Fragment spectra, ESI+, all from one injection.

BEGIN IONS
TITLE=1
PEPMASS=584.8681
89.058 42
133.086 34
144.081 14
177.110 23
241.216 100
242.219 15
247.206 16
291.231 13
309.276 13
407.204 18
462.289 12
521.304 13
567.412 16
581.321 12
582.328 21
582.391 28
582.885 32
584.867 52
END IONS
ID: By mass alone: 144.081 C10H10N+. No confident formula. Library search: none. Eluted at 6.6 min.

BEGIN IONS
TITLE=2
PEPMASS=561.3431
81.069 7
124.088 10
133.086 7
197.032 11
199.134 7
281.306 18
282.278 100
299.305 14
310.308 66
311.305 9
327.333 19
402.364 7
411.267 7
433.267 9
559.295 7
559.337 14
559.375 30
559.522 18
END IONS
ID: By mass alone: 81.069 C6H9+. No confident formula. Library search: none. Eluted at 9.4 min.

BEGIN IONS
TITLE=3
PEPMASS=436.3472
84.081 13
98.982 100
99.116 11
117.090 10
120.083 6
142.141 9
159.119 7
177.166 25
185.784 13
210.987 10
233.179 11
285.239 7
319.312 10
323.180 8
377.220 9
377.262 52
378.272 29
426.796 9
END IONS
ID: By mass alone: 99.116 C7H15+, 84.081 C5H10N+. No confident formula. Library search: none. Eluted at 7.3 min.

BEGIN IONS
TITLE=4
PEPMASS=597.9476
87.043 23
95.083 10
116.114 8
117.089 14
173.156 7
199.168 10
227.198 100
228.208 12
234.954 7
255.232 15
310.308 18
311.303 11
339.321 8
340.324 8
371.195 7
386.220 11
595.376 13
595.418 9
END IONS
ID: By mass alone: 87.043 C4H7O2+. No confident formula. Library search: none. Eluted at 8.6 min.

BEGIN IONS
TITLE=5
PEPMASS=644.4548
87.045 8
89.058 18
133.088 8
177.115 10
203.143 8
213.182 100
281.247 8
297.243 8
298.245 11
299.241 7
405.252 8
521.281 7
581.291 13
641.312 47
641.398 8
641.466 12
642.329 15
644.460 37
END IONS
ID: Composition C31H66NO12+; not identified further. This scan alone may not settle the call. Much of the strong signal is not assigned to this ion. Eluted at 6.0 min.

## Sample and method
Species: Homo sapiens
Instrument: maXis
Study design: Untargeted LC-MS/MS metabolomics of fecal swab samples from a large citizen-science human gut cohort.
Material: feces
Clinical group: unhealthy (not otherwise specified)
Extract: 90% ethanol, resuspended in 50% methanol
Project: AmericanGut3K dataset
Tags: Fecal
